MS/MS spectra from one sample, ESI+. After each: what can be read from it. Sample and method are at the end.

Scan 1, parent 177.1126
166.0352|57,159.1031|183,143.0697|45 [C7H11O3+],141.1143|49,141.0909|999 [C8H13O2+],135.0600|49,123.0837|124,112.0786|43,97.0644|411 [C6H9O+],95.0865|41 [C7H11+]
Interpretation: C8H17O4+; most likely C8H16O4 as [M+H]+. No structure assigned. A better scan would help confirm this. Confidence 0.80. Elutes at 42 s.

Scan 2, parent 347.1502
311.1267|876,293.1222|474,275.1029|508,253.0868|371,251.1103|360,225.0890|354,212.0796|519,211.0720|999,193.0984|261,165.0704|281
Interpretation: Best ion formula, uncertain: C19H23O6+. A better scan would help confirm this. Some main peaks are unassigned, so the spectrum may be mixed. Elutes at 138 s.

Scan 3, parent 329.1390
312.1307|223,311.1283|999 [C19H19O4+],309.1134|221,291.1033|318,241.0813|344,237.0900|586 [C16H13O2+],219.0802|270 [C16H11O+],211.0746|772 [C14H11O2+],199.0745|226 [C13H11O2+],149.0605|526 [C9H9O2+]
Interpretation: C19H21O5+; most likely C19H20O5 as [M+H]+. No structure assigned. Confidence 0.80. Elutes at 175 s.

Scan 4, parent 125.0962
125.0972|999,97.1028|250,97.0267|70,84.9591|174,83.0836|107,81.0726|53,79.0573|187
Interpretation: Ion formula C8H13O+; adduct and structure open. Another ion of the same compound would help confirm this. Elutes at 193 s.

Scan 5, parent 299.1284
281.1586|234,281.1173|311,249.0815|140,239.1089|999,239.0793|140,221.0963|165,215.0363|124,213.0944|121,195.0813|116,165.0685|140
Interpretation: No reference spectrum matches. No formula scored well. Neutral losses: H2O to 281.1173. Elutes at 209 s.

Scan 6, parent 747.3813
415.2500|81 [C25H35O5+],399.2482|83,374.2745|132,373.2776|671,357.2664|75,356.2725|166 [C24H36O2+•],355.2642|999 [C24H35O2+],351.1533|89,337.2393|100 [C20H33O4+],219.1294|77
Interpretation: C36H59O16+; most likely C36H58O16 as [M+H]+. No structure assigned. Confidence 0.82. Elutes at 230 s.

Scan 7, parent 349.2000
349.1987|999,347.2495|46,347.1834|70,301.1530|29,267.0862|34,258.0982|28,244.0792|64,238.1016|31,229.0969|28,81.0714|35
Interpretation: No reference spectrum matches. No formula scored well. Elutes at 236 s.

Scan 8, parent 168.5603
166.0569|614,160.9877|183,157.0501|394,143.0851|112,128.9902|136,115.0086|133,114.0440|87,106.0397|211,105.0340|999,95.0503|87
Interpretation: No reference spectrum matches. No formula scored well. Elutes at 238 s.

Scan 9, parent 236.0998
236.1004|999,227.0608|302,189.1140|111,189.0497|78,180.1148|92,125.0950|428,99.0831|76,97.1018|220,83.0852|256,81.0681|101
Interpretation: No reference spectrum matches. No formula scored well. Low-mass fragments fit 83.0852 C6H11+. Elutes at 252 s.

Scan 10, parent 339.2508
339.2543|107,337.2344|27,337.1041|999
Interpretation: Best ion formula, uncertain: C18H36NaO4+. Some main peaks are unassigned, so the spectrum may be mixed. Elutes at 294 s.

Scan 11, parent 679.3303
679.3305|327 [C33H52NaO13+ precursor],677.3914|87,369.1700|43 [C22H25O5+],366.1412|250,365.1375|999,338.1075|113,337.2177|44 [C23H29O2+],337.1061|666,335.2132|84,227.1295|62
Interpretation: Best ion formula, uncertain: C33H52NaO13+. Another ion of the same compound would help confirm this. Confidence 0.81. Elutes at 314 s.

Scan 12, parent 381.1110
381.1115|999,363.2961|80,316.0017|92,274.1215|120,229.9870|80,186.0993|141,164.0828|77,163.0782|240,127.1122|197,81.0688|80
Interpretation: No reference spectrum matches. Candidate ion formulas, none certain: C17H21N2O6S+ 0.41. Low-mass fragments fit 127.1122 C8H15O+. Elutes at 361 s.

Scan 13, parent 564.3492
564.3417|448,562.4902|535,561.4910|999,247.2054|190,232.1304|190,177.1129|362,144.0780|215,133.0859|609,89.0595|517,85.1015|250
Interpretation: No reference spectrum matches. No formula scored well. Low-mass fragments fit 89.0595 C4H9O2+, 85.1015 C6H13+. Commonly read as 89.0595 (polyethylene glycol unit), though other structures fit. Elutes at 365 s.

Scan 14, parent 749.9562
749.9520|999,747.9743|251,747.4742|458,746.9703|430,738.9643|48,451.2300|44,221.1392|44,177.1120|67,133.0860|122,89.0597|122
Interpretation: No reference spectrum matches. No formula scored well. Low-mass fragments fit 89.0597 C4H9O2+. Commonly read as 89.0597 (polyethylene glycol unit), though other structures fit. Elutes at 368 s.

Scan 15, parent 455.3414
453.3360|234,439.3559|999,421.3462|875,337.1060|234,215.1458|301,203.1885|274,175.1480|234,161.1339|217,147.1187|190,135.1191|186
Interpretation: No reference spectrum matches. No formula scored well. Elutes at 432 s.

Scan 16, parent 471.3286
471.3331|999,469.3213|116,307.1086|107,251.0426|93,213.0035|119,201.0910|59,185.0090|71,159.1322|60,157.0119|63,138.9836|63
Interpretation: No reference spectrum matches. No formula scored well. Elutes at 433 s.

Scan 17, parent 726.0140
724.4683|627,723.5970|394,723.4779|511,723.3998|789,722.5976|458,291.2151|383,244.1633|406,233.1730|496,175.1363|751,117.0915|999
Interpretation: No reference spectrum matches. No formula scored well. Low-mass fragments fit 117.0915 C6H13O2+. Elutes at 495 s.

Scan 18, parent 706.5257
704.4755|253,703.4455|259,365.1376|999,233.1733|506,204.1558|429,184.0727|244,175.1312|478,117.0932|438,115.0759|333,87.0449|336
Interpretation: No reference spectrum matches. No formula scored well. Low-mass fragments fit 115.0759 C6H11O2+, 87.0449 C4H7O2+. Elutes at 495 s.

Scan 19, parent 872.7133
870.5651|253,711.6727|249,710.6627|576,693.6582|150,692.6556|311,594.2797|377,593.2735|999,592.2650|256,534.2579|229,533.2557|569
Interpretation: Ion formula C50H98NO10+; adduct and structure open. Elutes at 556 s.

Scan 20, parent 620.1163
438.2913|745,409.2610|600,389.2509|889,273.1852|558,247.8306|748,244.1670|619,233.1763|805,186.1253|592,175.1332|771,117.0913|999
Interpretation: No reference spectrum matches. No formula scored well. Low-mass fragments fit 117.0913 C6H13O2+. Elutes at 573 s.

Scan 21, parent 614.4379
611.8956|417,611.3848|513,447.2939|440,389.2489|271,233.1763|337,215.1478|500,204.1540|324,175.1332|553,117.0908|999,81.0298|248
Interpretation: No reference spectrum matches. No formula scored well. Elutes at 575 s.

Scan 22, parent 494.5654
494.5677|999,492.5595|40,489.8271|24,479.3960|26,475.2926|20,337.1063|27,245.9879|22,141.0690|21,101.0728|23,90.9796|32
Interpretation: Best ion formula, uncertain: C34H72N+. Elutes at 610 s.

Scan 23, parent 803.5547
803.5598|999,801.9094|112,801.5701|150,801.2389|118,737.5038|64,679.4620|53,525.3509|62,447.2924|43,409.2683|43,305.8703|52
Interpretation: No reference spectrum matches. No formula scored well. Elutes at 637 s.

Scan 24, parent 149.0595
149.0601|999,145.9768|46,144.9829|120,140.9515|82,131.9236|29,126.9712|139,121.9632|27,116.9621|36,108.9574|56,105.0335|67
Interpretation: Best ion formula, uncertain: C9H9O2+. Elutes at 672 s.

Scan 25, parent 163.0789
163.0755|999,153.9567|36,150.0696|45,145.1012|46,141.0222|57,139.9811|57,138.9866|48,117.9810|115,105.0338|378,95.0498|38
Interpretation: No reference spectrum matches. No formula scored well. Elutes at 695 s.

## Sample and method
Species: Homo sapiens
MS platform: maXis
Material: feces
Data set: Danone fermentation study
Tags: fecal, fermentation, fermented foods
Repository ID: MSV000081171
